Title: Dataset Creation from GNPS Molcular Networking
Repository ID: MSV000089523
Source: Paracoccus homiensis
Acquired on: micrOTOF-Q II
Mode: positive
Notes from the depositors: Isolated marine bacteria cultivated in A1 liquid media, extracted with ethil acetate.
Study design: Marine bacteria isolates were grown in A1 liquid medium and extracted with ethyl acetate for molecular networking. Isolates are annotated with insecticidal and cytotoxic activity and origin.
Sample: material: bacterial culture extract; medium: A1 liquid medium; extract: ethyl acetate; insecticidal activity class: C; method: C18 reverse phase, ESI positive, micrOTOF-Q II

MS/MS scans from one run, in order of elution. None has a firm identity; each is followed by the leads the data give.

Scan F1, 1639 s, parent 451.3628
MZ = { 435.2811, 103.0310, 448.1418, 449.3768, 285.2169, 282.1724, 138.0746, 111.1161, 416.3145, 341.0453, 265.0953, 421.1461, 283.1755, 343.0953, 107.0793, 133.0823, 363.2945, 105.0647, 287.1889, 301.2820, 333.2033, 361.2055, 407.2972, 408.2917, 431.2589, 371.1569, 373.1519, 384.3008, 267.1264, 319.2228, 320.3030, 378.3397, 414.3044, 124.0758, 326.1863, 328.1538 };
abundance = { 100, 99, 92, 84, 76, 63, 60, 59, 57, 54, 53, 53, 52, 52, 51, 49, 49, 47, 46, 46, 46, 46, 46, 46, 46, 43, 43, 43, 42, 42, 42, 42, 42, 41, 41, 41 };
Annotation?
Tentative composition C24H51O7+. Another ion of the same compound would help confirm this. Some main peaks are unassigned, so the spectrum may be mixed.

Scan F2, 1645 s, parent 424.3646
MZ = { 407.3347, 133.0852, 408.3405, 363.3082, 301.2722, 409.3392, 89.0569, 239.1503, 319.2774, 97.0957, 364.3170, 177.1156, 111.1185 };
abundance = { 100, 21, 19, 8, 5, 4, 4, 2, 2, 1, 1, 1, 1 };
ann = ["C22H47O6+ (loss of NH3)", "", "", "C20H43O5+ (loss of C2H7NO)", "", "", "", "", "", "", "", "", ""]
Best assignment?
[M+NH4]+ of C22H46O6; a weak lead is Laureth-5, CCCCCCCCCCCCOCCOCCOCCOCCOCCO or something close to it. Class: Organooxygen compounds. (p = 0.67).
Ranked candidates for C22H46O6 [M+NH4]+: Laureth-5, CCCCCCCCCCCCOCCOCCOCCOCCOCCO (0.67) | CC(C)CCCCCCCCCOCCOCCOCCOCCOCCO (0.04) | CCCCCC(C)CCCCCOCCOCCOCCOCCOCCO (0.03) | CCCCCCC(C)CCCCOCCOCCOCCOCCOCCO (0.03) | not listed (0.23)

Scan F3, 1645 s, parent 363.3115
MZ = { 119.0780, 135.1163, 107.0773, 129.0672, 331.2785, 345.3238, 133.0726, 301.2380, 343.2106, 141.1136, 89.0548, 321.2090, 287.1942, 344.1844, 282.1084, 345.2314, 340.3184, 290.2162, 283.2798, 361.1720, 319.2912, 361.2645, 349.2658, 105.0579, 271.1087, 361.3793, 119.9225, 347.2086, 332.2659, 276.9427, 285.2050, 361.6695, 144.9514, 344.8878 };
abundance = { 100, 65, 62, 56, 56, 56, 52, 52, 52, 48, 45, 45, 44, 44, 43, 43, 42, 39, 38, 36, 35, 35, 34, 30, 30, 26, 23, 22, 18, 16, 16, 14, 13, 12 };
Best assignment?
The ion is C20H43O5+. Another ion of the same compound would help confirm this. Some main peaks are unassigned, so the spectrum may be mixed.

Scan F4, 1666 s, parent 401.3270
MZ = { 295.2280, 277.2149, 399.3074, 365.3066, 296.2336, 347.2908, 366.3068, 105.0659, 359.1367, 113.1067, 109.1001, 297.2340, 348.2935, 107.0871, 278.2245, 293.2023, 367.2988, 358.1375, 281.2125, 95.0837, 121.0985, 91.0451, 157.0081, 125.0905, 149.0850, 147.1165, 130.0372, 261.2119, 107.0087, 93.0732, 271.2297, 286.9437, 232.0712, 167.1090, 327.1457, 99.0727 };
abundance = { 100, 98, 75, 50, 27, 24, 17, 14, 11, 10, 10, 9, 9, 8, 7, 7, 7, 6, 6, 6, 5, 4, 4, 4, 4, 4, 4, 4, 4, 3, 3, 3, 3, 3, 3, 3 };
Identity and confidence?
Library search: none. Formula: undetermined. Neutral losses: 3 H2O to 347.2908. Low-mass fragments fit 113.1067 C6H13N2+, 109.1001 C8H13+.

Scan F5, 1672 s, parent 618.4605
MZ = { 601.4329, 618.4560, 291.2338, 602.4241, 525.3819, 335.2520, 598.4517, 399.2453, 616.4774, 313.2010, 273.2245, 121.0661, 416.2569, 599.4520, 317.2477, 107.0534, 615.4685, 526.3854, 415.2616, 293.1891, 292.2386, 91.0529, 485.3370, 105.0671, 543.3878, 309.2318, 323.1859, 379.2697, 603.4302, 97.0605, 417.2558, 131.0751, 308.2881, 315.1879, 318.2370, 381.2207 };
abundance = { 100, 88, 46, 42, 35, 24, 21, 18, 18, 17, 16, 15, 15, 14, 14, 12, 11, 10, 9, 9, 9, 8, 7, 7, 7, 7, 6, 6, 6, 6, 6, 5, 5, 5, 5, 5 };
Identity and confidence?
Tentative composition C33H64NO9+. A better scan would help confirm this.

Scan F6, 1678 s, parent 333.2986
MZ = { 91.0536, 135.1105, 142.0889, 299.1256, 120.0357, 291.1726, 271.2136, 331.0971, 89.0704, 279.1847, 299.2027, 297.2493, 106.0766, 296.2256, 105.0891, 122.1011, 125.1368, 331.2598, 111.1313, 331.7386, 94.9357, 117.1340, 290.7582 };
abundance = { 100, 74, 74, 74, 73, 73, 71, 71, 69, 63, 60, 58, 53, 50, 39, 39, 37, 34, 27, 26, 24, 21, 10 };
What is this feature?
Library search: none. Formula: undetermined. Low-mass fragments fit 91.0536 C7H7+, 89.0704 C3H9N2O+.

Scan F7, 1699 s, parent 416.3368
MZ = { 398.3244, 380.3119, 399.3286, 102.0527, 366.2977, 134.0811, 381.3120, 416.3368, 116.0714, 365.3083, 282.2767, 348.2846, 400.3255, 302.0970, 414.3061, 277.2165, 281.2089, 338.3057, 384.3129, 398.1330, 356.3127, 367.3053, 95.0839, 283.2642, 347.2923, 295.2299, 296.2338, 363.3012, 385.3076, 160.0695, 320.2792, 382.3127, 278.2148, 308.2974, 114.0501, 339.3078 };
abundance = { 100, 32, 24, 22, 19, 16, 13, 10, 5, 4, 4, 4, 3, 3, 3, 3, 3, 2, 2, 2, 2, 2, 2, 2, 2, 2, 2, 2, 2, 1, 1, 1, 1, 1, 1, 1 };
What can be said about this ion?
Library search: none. Tentative formulas, best first: C23H46NO5+ (52% of fragment height). Top candidate: [M+H]+ of C23H45NO5. If C23H46NO5+: assigned ions: 398.3244 C23H44NO4+, 380.3119 C23H42NO3+, 366.2977 C22H40NO3+, 282.2767 C18H36NO+, 134.0811 C5H12NO3+. Neutral losses: H2O to 398.3244, 2 H2O to 380.3119.

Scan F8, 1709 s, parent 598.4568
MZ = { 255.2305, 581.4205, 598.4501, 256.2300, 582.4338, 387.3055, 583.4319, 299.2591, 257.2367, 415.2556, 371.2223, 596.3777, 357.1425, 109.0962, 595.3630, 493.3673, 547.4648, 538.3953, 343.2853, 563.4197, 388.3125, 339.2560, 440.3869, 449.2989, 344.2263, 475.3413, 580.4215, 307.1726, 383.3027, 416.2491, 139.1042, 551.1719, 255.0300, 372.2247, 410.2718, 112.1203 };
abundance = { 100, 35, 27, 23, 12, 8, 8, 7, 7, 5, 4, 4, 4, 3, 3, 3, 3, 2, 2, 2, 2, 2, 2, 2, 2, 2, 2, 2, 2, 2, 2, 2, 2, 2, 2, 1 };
ann = ["C16H31O2+", "C30H61O10+ (loss of NH3)", "C30H64NO10+ precursor", "", "", "", "", "", "", "", "", "", "", "", "", "", "", "", "", "", "", "", "", "", "", "", "", "", "", "", "", "", "", "", "", ""]
Best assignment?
Tentative composition C30H64NO10+. A better scan would help confirm this. (p = 0.56).
Ranked candidates for C30H60O10 [M+NH4]+: CCCCCCCCCCCCCC(=O)OCCOCCOCCOCCOCCOCCOCCOCCO (0.23) | not listed (0.77)

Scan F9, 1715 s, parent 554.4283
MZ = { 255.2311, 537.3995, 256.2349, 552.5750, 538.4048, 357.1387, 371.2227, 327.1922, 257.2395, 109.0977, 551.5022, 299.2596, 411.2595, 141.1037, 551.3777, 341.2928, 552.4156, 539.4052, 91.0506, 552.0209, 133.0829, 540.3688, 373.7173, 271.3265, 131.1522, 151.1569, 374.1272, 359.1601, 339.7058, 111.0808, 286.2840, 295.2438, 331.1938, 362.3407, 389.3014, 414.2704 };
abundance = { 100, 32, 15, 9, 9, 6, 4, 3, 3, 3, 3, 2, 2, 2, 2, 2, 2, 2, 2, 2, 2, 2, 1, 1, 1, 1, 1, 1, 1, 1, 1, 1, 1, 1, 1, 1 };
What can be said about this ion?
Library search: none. Tentative formulas, best first: C32H57N3NaO3+ (59% of fragment height). Neutral losses: NH3 to 537.3995.

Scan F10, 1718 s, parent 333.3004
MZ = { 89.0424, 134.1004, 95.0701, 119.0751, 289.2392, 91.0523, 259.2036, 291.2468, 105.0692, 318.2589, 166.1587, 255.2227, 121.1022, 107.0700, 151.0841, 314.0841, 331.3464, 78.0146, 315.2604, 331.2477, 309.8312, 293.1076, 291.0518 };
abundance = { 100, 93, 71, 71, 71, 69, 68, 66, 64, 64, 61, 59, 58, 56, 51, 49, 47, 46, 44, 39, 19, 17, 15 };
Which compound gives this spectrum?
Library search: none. Formula: undetermined. Low-mass fragments fit 166.1587 C11H20N+, 107.0700 C4H11O3+, 105.0692 C8H9+.

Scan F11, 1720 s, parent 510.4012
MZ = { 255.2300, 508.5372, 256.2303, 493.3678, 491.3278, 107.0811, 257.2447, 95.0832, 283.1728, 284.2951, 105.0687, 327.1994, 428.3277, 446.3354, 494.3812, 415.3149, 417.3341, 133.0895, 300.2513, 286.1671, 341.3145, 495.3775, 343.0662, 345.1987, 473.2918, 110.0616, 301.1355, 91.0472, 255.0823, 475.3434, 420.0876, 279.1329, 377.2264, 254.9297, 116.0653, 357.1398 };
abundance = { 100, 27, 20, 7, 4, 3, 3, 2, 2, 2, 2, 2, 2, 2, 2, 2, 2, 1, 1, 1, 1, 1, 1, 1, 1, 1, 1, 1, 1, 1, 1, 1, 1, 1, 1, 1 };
ann = ["C16H31O2+", "", "", "C26H53O8+ (loss of NH3)", "", "", "", "", "", "", "", "", "", "", "", "", "", "", "", "", "", "", "", "", "", "", "", "", "", "", "", "", "", "", "", ""]
Best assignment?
[M+NH4]+ of C26H52O8; a weak lead is CCCCCCCCCCCCCC(=O)OCCOCCOCCOCCOCCOCCO or something close to it. Class: Fatty Acyls. (p = 0.55).
Ranked candidates for C26H52O8 [M+NH4]+: CCCCCCCCCCCCCC(=O)OCCOCCOCCOCCOCCOCCO (0.55) | not listed (0.45)

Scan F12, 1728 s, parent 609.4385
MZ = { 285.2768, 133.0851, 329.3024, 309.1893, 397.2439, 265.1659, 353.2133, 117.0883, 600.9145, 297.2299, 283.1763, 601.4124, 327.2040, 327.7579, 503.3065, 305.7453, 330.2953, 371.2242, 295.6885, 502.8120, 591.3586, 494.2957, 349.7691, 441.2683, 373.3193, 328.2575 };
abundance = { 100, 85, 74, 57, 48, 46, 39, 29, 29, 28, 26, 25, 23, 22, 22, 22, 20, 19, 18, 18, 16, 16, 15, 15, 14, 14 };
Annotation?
Reads as siloxane background ion. A better scan would help confirm this. (p = 0.93)

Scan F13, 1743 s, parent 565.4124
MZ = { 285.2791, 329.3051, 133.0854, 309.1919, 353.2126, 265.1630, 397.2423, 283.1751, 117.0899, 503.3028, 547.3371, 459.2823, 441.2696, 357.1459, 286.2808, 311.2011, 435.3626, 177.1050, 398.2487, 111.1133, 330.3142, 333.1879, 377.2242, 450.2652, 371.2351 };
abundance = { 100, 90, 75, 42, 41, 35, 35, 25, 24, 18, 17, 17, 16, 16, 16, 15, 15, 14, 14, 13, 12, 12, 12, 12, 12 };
ann = ["C18H37O2+", "C20H41O3+", "", "", "", "C12H25O6+", "", "C12H27O7+", "C6H13O2+", "", "", "", "", "", "", "", "C31H47O+", "", "", "", "", "C16H29O7+", "", "", ""]
Best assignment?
Tentative composition C33H57O7+. (p = 0.51)

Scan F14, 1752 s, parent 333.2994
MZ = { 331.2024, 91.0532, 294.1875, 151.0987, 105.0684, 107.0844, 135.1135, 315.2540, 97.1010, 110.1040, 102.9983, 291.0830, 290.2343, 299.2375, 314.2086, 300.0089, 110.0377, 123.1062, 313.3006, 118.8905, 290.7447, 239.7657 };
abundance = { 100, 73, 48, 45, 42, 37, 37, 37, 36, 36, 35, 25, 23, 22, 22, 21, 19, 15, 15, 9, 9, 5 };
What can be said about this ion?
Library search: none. Formula: undetermined. Low-mass fragments fit 107.0844 C8H11+, 97.1010 C7H13+, 91.0532 C7H7+.

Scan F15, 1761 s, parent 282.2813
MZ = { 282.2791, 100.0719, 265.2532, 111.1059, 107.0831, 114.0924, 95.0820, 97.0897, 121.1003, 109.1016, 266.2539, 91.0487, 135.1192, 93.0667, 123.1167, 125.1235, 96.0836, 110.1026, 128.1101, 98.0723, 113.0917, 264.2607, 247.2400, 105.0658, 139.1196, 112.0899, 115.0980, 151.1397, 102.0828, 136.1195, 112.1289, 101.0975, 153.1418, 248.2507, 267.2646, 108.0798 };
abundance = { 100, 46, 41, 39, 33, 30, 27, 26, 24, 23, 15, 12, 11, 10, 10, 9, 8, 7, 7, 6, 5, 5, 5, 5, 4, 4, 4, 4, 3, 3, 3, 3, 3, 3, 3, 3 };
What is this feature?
Tentative composition C18H36NO+. Possibly formed in the source.
